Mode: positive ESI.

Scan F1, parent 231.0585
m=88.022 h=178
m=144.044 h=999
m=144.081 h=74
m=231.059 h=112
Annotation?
C12H11N2OS+; most likely C12H10N2OS as [M+H]+. No structure assigned. Estimated probability 0.90. RT = 336 s

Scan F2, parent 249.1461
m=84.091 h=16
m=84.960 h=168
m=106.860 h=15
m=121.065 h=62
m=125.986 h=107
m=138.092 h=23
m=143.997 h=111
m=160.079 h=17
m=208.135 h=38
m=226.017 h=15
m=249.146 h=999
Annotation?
Ion formula C13H22NaO3+; adduct and structure open. Another ion of the same compound would help confirm this. RT = 309 s

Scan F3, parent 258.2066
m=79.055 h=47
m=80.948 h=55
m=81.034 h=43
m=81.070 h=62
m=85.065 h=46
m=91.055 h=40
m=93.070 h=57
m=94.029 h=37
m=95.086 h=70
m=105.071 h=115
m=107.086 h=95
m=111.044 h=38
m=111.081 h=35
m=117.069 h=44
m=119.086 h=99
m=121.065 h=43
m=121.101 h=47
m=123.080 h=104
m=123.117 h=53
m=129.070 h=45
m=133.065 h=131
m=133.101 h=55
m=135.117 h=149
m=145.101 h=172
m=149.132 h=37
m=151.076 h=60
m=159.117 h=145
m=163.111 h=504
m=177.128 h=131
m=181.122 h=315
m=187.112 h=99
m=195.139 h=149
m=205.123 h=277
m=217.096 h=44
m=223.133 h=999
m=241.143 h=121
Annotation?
Main product ions: 195.139 C12H19O2+, 181.122 C11H17O2+, 163.111 C11H15O+, 159.117 C12H15+, 145.101 C11H13+, 135.117 C10H15+. Ion formula C14H28NO3+; adduct and structure open. Estimated probability 0.92. RT = 277 s

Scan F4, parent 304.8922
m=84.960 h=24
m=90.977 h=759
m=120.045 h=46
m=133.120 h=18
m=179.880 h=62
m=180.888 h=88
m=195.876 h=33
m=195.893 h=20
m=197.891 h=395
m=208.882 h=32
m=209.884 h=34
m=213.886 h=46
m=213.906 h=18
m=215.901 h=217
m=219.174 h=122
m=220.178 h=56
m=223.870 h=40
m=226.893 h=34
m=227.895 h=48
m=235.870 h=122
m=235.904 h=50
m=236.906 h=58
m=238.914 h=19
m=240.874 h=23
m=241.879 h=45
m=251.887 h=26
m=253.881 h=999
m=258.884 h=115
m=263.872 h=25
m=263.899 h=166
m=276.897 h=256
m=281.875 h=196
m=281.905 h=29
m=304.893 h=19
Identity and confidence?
Reads as inorganic or metal-containing ion. Estimated probability 0.80. RT = 298 s

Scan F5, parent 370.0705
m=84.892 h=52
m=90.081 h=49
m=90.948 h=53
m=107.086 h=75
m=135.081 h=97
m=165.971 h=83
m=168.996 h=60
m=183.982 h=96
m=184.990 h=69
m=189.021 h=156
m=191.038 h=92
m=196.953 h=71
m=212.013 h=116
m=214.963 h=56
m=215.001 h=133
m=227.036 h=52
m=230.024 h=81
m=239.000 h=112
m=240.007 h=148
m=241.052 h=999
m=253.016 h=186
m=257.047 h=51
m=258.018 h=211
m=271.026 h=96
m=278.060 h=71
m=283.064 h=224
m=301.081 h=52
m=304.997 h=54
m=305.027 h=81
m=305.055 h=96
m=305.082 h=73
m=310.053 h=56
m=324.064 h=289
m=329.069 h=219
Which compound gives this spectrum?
Reads as iron adduct ion (FeC15H22O7+). Estimated probability 0.85. RT = 332 s

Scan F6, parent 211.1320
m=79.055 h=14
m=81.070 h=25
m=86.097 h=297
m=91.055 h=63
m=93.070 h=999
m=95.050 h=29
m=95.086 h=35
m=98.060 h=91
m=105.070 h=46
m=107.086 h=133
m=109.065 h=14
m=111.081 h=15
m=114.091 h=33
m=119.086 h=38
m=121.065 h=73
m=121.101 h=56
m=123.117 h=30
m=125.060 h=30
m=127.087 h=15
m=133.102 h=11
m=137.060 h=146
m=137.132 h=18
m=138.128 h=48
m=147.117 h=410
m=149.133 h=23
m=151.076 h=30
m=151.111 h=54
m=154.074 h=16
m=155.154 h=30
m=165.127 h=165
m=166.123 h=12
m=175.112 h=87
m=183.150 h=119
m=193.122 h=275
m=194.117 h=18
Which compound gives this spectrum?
Precursor loses H2O to 193.122, CH2O2 to 165.127, CH2O2 + H2O to 147.117. By mass alone: 147.117 C11H15+, 107.086 C8H11+, 93.070 C7H9+, 91.055 C7H7+, 86.097 C5H12N+. Commonly read as 86.097 (leucine or isoleucine immonium), though other structures fit. RT = 297 s

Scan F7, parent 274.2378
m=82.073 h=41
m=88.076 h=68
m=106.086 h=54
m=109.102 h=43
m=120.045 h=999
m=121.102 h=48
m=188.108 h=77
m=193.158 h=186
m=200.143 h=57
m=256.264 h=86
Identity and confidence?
Assigned ions: 193.158 C13H21O+, 88.076 C4H10NO+. Ion formula probably C15H32NO3+. RT = 321 s

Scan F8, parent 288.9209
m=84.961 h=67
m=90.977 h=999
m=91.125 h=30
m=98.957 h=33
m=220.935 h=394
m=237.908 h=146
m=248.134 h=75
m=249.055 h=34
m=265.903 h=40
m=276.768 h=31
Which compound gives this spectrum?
Reads as inorganic or metal-containing ion. Estimated probability 0.80. RT = 342 s

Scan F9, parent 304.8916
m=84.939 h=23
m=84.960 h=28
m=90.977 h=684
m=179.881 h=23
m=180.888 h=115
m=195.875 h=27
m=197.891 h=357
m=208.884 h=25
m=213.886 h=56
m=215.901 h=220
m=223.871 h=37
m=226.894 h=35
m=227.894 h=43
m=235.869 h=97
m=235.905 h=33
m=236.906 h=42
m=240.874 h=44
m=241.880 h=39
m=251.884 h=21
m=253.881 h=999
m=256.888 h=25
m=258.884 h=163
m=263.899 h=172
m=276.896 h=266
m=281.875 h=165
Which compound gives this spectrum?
Reads as inorganic or metal-containing ion. Estimated probability 0.80. RT = 338 s

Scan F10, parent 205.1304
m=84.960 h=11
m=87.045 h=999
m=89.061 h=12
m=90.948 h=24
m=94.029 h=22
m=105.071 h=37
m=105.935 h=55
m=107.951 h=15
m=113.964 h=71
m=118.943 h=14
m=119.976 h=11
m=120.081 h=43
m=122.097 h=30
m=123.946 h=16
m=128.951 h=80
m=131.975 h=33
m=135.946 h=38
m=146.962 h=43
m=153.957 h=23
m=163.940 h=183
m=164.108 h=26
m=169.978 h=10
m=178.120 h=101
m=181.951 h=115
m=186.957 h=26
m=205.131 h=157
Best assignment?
Reads as inorganic or metal-containing ion. A better scan would help confirm this. Estimated probability 0.76. RT = 270 s

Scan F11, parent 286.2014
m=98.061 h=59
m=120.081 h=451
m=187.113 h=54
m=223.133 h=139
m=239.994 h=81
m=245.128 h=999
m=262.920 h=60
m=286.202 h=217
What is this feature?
Ion formula probably C15H28NO4+. A better scan would help confirm this. Much of the strong signal is not assigned to this ion. RT = 268 s

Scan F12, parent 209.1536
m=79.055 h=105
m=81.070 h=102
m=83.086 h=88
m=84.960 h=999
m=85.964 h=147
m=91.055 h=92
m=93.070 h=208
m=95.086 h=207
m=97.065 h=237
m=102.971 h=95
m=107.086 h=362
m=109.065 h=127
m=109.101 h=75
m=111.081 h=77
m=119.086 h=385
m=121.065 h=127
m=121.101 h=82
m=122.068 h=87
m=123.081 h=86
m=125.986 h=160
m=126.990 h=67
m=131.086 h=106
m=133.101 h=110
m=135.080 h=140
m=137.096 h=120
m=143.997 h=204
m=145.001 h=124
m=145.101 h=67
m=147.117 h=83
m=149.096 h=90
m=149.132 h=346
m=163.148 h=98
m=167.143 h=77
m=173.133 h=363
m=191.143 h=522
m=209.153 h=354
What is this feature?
Fragments: 191.143 C13H19O+, 173.133 C13H17+, 119.086 C9H11+. Ion formula C13H21O2+; adduct and structure open. Estimated probability 1.00. RT = 340 s

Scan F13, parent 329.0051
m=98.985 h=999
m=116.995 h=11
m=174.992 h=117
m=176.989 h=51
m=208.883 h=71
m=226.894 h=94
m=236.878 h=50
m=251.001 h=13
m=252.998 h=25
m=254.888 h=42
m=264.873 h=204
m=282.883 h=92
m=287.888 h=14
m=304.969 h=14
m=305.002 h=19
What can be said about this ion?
Reads as inorganic or metal-containing ion. Estimated probability 0.80. RT = 306 s

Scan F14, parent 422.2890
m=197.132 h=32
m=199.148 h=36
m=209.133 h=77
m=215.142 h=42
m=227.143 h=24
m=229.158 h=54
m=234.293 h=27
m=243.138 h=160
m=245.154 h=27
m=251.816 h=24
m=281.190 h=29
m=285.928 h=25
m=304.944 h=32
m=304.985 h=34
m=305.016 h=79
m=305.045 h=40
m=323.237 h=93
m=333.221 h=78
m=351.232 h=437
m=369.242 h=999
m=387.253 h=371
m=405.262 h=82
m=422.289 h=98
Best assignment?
Tentatively 3a-7,12-diketo-cholanic-acid, CC(CCC(=O)O)C1CCC2C3C(=O)CC4CC(O)CCC4(C)C3CC(=O)C12C or a related isomer (C24H36O5, [M+NH4]+). Class: Steroids and steroid derivatives. Estimated probability 0.68. RT = 341 s.
Possible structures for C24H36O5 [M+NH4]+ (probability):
  3a-7,12-diketo-cholanic-acid, CC(CCC(=O)O)C1CCC2C3C(=O)CC4CC(O)CCC4(C)C3CC(=O)C12C 0.45
  none of these 0.55

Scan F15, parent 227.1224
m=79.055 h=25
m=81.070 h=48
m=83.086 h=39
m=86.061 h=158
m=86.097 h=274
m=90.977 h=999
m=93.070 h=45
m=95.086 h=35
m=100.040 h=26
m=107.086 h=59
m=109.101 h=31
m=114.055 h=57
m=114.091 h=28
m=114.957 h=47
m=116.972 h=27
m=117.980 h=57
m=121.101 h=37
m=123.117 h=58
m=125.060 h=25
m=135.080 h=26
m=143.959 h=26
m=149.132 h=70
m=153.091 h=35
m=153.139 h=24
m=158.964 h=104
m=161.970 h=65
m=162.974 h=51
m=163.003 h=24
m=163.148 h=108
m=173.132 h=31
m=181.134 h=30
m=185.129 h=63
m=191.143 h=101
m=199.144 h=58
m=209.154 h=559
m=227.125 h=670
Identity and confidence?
By mass alone: 149.132 C11H17+, 123.117 C9H15+, 107.086 C8H11+, 86.097 C5H12N+, 86.061 C4H8NO+. Commonly read as 86.097 (leucine or isoleucine immonium), though other structures fit. RT = 315 s

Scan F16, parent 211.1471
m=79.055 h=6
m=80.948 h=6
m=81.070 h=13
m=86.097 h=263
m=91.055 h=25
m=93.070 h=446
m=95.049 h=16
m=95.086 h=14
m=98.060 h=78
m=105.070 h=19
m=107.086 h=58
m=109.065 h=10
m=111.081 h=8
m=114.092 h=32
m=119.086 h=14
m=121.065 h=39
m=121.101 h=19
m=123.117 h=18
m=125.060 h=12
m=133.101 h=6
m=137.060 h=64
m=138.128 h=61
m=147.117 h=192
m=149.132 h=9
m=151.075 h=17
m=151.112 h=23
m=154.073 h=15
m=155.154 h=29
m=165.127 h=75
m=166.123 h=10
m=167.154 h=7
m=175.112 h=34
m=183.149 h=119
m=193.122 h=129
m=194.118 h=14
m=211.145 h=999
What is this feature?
C11H19N2O2+; most likely C11H18N2O2 as [M+H]+. No structure assigned. Class: Carboxylic acids and derivatives. Estimated probability 0.79. RT = 295 s

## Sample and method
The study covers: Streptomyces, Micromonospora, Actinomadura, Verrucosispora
Acquired on: Q Exactive
Study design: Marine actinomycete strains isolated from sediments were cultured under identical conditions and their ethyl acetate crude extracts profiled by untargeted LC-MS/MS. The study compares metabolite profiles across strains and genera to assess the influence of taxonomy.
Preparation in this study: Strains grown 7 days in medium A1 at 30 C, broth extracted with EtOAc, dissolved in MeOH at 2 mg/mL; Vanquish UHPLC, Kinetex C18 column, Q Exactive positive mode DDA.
Strain: PTE-032
Extract: ethyl acetate
Medium: medium A1
Method: Q Exactive, C18, positive mode
Material: bacterial culture crude extract
Time: 7 days
Project: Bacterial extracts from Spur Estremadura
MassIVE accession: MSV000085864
